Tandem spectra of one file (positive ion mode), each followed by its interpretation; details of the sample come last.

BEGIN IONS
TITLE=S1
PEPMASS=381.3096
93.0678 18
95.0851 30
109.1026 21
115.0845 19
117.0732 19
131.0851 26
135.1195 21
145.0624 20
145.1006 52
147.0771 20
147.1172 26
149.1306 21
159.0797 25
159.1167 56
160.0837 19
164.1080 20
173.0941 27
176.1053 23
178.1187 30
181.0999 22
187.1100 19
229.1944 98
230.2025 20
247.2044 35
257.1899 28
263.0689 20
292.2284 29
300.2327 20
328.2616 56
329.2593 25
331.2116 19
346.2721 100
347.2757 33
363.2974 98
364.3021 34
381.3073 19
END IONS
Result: Best ion formula, uncertain: C22H41N2O3+. A better scan would help confirm this. Confidence 0.74. Retention 345 s.
Peak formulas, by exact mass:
  95.0851 = C7H11+
  131.0851 = C10H11+
  145.1006 = C11H13+
  147.1172 = C11H15+
  159.0797 = C11H11O+
  159.1167 = C12H15+
  173.0941 = C12H13O+
  176.1053 = C11H14NO+
  181.0999 = C14H13+
  187.1100 = C13H15O+
  230.2025 = C17H26+•
  247.2044 = C17H27O+
  300.2327 = C20H30NO+ (C2H11NO2 lost)
  328.2616 = C22H34NO+ (2 H2O + NH3 lost)
  329.2593 = C21H33N2O+ (CH8O2 lost)
  346.2721 = C22H36NO2+ (H2O + NH3 lost)
  363.2974 = C22H39N2O2+ (H2O lost)
  381.3073 = C22H41N2O3+ (precursor)

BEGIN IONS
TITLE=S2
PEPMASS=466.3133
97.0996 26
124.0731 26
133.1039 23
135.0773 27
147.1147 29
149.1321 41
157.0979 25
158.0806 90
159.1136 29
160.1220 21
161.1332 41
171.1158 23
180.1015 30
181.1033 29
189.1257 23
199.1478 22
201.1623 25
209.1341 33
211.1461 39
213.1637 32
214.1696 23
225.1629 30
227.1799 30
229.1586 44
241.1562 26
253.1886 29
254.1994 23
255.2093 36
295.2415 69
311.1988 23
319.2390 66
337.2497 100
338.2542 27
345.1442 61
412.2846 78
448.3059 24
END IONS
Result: Best ion formula, uncertain: C26H44NO6+. Confidence 0.80. Retention 340 s.
Peak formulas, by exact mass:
  97.0996 = C7H13+
  149.1321 = C11H17+
  158.0806 = C7H12NO3+
  171.1158 = C13H15+
  180.1015 = C10H14NO2+
  189.1257 = C13H17O+
  199.1478 = C15H19+
  201.1623 = C15H21+
  211.1461 = C16H19+
  213.1637 = C16H21+
  214.1696 = C16H22+•
  225.1629 = C17H21+
  227.1799 = C17H23+
  229.1586 = C16H21O+
  241.1562 = C17H21O+
  255.2093 = C19H27+
  319.2390 = C24H31+
  337.2497 = C24H33O+
  412.2846 = C26H38NO3+ (3 H2O lost)
  448.3059 = C26H42NO5+ (H2O lost)

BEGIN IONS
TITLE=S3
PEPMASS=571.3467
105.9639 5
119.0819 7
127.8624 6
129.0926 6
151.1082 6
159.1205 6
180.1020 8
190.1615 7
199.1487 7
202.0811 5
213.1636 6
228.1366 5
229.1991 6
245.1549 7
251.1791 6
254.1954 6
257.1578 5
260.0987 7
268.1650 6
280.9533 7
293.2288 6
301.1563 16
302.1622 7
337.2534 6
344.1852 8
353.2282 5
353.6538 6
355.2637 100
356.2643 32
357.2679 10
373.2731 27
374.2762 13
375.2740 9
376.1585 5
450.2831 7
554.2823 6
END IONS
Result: Ion C30H51O10+, likely [M+H]+ of C30H50O10; structure open. Much of the strong signal is not assigned to this ion. Retention 376 s.

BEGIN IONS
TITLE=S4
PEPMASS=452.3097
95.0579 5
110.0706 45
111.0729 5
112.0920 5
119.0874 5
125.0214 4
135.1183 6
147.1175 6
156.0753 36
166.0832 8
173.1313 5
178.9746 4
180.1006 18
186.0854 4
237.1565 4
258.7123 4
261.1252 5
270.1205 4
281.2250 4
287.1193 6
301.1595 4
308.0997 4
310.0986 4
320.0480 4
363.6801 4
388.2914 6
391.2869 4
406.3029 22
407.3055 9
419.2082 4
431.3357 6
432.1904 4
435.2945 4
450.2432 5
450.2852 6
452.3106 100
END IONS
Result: Ion C24H42N3O5+, likely [M+H]+ of C24H41N3O5; structure open. Class: Carboxylic acids and derivatives. A better scan would help confirm this. Confidence 0.88. Retention 339 s.
Peak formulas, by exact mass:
  110.0706 = C5H8N3+
  156.0753 = C6H10N3O2+
  173.1313 = C13H17+
  180.1006 = C10H14NO2+
  186.0854 = C7H12N3O3+
  281.2250 = C21H29+
  406.3029 = C23H40N3O3+ (CH2O2 lost)
  452.3106 = C24H42N3O5+ (precursor)
Chance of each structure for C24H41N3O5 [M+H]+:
  O=C(O)CCCCCCCCCCCCCCCCC(=O)NC(Cc1cnc[nH]1)C(=O)O (in silico) 0.11
  O=C(CCCCCCCC1OC1CCCCCCCCO)NC(Cc1cnc[nH]1)C(=O)O (in silico) 0.04
  something else 0.85

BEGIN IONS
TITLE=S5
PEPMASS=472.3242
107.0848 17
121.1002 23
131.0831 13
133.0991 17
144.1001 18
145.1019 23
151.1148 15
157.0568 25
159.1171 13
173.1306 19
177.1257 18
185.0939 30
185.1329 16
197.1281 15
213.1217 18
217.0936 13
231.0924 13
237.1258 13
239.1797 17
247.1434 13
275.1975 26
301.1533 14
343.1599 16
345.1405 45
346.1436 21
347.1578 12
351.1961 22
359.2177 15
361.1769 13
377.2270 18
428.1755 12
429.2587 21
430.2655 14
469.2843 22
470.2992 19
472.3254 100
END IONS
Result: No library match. Formula: undetermined. Fragments with one fitting formula: 159.1171 C12H15+, 121.1002 C9H13+, 107.0848 C8H11+. Retention 347 s.

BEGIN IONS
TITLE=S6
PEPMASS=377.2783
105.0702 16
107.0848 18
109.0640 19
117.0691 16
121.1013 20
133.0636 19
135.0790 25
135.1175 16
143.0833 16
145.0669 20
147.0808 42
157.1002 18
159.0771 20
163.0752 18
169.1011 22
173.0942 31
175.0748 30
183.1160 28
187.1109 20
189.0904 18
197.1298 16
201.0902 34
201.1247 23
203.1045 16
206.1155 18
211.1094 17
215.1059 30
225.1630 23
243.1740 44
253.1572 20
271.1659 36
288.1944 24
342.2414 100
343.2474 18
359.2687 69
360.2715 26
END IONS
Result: Best ion formula, uncertain: C22H37N2O3+. A better scan would help confirm this. Confidence 0.73. Retention 360 s.
Peak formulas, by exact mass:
  105.0702 = C8H9+
  107.0848 = C8H11+
  109.0640 = C7H9O+
  117.0691 = C9H9+
  121.1013 = C9H13+
  133.0636 = C9H9O+
  135.0790 = C9H11O+
  147.0808 = C10H11O+
  157.1002 = C12H13+
  163.0752 = C10H11O2+
  169.1011 = C13H13+
  173.0942 = C12H13O+
  175.0748 = C11H11O2+
  183.1160 = C14H15+
  187.1109 = C13H15O+
  189.0904 = C12H13O2+
  201.0902 = C13H13O2+
  203.1045 = C13H15O2+
  206.1155 = C12H16NO2+
  243.1740 = C17H23O+
  288.1944 = C18H26NO2+ (C4H11NO lost)
  342.2414 = C22H32NO2+ (H2O + NH3 lost)
  359.2687 = C22H35N2O2+ (H2O lost)

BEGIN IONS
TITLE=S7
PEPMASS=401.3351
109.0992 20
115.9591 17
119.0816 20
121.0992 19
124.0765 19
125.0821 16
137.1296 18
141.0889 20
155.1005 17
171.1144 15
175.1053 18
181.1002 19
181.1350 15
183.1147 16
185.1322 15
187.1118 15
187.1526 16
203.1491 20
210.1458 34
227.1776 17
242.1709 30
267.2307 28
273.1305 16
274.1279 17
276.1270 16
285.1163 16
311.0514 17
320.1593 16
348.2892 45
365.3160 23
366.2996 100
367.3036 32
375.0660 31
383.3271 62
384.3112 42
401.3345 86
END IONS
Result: Ion formula C22H45N2O4+; adduct and structure open. A better scan would help confirm this. Retention 356 s.

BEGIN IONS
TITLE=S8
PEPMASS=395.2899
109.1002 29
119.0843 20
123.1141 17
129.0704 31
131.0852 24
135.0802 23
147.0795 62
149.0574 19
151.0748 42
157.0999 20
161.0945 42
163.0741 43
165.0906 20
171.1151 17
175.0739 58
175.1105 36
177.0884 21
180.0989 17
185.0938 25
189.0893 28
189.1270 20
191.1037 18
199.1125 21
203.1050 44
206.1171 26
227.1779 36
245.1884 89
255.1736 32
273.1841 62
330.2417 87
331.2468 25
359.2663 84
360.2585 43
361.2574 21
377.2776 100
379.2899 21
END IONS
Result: Best ion formula, uncertain: C22H39N2O4+. The call may need more than this one scan. Confidence 0.54. Retention 379 s.
Peak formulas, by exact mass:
  109.1002 = C8H13+
  119.0843 = C9H11+
  129.0704 = C10H9+
  131.0852 = C10H11+
  135.0802 = C9H11O+
  147.0795 = C10H11O+
  151.0748 = C9H11O2+
  157.0999 = C12H13+
  161.0945 = C11H13O+
  163.0741 = C10H11O2+
  165.0906 = C10H13O2+
  171.1151 = C13H15+
  175.0739 = C11H11O2+
  175.1105 = C12H15O+
  189.0893 = C12H13O2+
  189.1270 = C13H17O+
  203.1050 = C13H15O2+
  206.1171 = C12H16NO2+
  245.1884 = C17H25O+
  330.2417 = C21H32NO2+ (CH7NO2 lost)
  359.2663 = C22H35N2O2+ (2 H2O lost)
  361.2574 = C22H35NO3+•
  377.2776 = C22H37N2O3+ (H2O lost)

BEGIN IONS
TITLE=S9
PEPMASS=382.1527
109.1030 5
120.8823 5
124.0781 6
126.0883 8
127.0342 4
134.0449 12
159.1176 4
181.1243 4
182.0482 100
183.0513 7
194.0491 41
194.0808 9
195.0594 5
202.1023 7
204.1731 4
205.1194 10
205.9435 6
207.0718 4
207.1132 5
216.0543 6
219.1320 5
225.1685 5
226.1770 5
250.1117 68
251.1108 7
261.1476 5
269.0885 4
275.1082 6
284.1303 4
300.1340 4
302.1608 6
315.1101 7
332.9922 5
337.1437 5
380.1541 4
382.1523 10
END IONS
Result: Tentatively CSc1nc(NCC=C(C)C)c2ncn(C3OC(CO)C(O)C3O)c2n1 (C16H23N5O4S, [M+H]+). Class: Purine nucleosides. Confidence 0.61. Retention 359 s.
Peak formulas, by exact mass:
  194.0491 = C7H8N5S+
  194.0808 = C10H12NO3+
  204.1731 = C14H22N+
  207.1132 = C11H15N2O2+
  219.1320 = C9H19N2O4+
  225.1685 = C11H21N4O+
  250.1117 = C11H16N5S+
  284.1303 = C14H22NO3S+ (C2H2N4O lost)
  300.1340 = C16H18N3O3+ (H6N2OS lost)
  302.1608 = C15H20N5O2+ (CH4O2S lost)
  315.1101 = C12H19N4O4S+ (C4H5N lost)
  382.1523 = C16H24N5O4S+ (precursor)
Chance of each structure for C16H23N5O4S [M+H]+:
  CSc1nc(NCC=C(C)C)c2ncn(C3OC(CO)C(O)C3O)c2n1 0.61
  something else 0.39

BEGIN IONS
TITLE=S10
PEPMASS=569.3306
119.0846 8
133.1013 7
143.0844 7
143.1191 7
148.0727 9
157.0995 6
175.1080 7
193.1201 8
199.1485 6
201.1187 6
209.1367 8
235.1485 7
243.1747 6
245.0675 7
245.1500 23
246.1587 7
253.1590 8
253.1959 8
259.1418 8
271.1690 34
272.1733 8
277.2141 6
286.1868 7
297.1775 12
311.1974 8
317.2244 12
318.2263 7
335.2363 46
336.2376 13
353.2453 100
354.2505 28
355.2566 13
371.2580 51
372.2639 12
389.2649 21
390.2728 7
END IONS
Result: Ion C30H49O10+, likely [M+H]+ of C30H48O10; structure open. Much of the strong signal is not assigned to this ion. Retention 350 s.

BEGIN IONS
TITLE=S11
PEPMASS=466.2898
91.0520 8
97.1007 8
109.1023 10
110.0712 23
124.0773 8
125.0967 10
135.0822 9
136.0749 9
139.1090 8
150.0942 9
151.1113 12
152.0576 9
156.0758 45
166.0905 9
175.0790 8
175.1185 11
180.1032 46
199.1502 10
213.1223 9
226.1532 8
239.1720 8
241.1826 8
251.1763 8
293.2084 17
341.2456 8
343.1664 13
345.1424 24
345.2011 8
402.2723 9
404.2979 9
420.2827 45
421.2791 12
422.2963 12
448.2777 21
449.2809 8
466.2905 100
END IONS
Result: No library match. Formula: undetermined. Precursor loses H2O to 448.2777, CO2 to 422.2963, CH2O2 to 420.2827, CH2O2 + H2O to 402.2723. Fragments with one fitting formula: 125.0967 C8H13O+, 97.1007 C7H13+. Retention 344 s.

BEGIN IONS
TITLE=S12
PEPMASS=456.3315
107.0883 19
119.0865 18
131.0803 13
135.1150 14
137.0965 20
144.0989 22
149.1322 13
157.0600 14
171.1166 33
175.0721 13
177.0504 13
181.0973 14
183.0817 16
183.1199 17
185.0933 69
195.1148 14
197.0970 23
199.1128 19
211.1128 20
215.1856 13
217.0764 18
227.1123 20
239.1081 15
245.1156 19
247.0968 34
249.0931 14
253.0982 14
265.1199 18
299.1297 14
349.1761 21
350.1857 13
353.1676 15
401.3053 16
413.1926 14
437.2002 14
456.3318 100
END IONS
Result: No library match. Formula: undetermined. Fragments with one fitting formula: 171.1166 C13H15+, 149.1322 C11H17+, 137.0965 C9H13O+, 131.0803 C5H11N2O2+. Retention 376 s.

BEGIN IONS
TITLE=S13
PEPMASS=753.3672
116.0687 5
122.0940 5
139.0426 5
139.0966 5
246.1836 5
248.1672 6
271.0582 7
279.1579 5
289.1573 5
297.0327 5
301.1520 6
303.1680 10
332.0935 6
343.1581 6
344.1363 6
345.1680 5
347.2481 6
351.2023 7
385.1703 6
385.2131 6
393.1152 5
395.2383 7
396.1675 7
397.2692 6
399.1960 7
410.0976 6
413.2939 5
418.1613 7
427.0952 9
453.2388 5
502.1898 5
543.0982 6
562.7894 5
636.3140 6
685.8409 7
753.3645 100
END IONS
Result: Ion C36H58NaO15+, likely [M+Na]+ of C36H58O15; structure open. Another ion of the same compound would help confirm this. Confidence 0.76. Retention 351 s.
Peak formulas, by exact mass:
  279.1579 = C16H23O4+
  289.1573 = C21H21O+
  343.1581 = C13H27O10+
  351.2023 = C16H31O8+
  385.1703 = C15H29O11+
  636.3140 = C33H48O12+•
  753.3645 = C36H58NaO15+ (precursor)

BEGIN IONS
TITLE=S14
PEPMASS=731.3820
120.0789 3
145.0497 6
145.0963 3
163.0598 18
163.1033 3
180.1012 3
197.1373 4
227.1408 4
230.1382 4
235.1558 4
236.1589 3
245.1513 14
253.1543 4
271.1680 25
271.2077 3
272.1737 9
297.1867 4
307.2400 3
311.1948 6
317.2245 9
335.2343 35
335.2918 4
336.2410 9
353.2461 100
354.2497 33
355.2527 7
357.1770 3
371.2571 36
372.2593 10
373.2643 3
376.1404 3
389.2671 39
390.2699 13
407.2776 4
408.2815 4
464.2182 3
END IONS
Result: Ion C36H59O15+, likely [M+H]+ of C36H58O15; structure open. Class: Steroids and steroid derivatives. Confidence 0.81. Retention 351 s.
Peak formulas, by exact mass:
  145.0497 = C6H9O4+
  163.0598 = C6H11O5+
  227.1408 = C16H19O+
  245.1513 = C16H21O2+
  271.1680 = C18H23O2+
  317.2245 = C24H29+
  335.2343 = C24H31O+
  353.2461 = C24H33O2+
  371.2571 = C24H35O3+
  389.2671 = C24H37O4+
  407.2776 = C24H39O5+
Chance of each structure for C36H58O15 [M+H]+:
  CC(CCC(=O)O)C1CCC2C3C(O)CC4CC(OC5OC(CO)C(OC6OC(CO)C(O)C(O)C6O)C(O)C5O)CCC4(C)C3CC(=O)C12C (in silico) 0.07
  CC(CCC(=O)OC1OC(COC2OC(CO)C(O)C(O)C2O)C(O)C(O)C1O)C1CCC2C3C(=O)CC4CC(O)CCC4(C)C3CC(O)C12C (in silico) 0.04
  something else 0.89

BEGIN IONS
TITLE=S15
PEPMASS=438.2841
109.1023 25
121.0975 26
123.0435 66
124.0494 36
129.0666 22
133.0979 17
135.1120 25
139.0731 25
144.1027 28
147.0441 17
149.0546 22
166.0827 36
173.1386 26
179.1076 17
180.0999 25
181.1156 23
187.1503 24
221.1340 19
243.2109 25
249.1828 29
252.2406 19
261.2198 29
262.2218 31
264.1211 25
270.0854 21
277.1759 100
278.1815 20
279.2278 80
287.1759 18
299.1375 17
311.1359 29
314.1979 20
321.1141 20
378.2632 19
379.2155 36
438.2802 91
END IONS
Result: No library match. Formula: undetermined. Precursor loses C2H4O2 to 378.2632. Fragments with one fitting formula: 135.1120 C5H15N2O2+, 124.0494 C5H6N3O+. Retention 371 s.

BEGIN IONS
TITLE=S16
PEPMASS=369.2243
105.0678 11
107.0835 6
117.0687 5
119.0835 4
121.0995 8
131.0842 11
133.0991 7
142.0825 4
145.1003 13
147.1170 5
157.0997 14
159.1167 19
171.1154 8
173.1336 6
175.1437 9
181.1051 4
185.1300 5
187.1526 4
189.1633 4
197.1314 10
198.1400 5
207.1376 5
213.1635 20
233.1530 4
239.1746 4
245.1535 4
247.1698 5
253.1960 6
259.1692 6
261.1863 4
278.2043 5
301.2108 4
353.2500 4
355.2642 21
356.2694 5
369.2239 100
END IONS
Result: Ion C18H34NaO6+, likely [M+Na]+ of C18H34O6; structure open. Another ion of the same compound would help confirm this. Confidence 0.92. Retention 365 s.
Peak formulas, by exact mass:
  117.0687 = C9H9+
  121.0995 = C9H13+
  131.0842 = C10H11+
  145.1003 = C11H13+
  147.1170 = C11H15+
  157.0997 = C12H13+
  159.1167 = C12H15+
  171.1154 = C13H15+
  181.1051 = C7H17O5+
  189.1633 = C14H21+
  197.1314 = C15H17+
  198.1400 = C15H18+•
  213.1635 = C16H21+
  233.1530 = C15H21O2+
  245.1535 = C16H21O2+
  247.1698 = C16H23O2+
  259.1692 = C17H23O2+
  369.2239 = C18H34NaO6+ (precursor)

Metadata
Organisms in the study include: Homo sapiens, Rattus norvegicus
Mass spectrometer: maXis
Preparation in this study: Stool extracts, C18 reversed-phase UHPLC, Bruker maXis Impact QTOF, positive polarity LC-MS/MS.
Material: stool
Method: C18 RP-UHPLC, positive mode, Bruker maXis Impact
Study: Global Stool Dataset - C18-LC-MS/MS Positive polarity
Tags: Stool
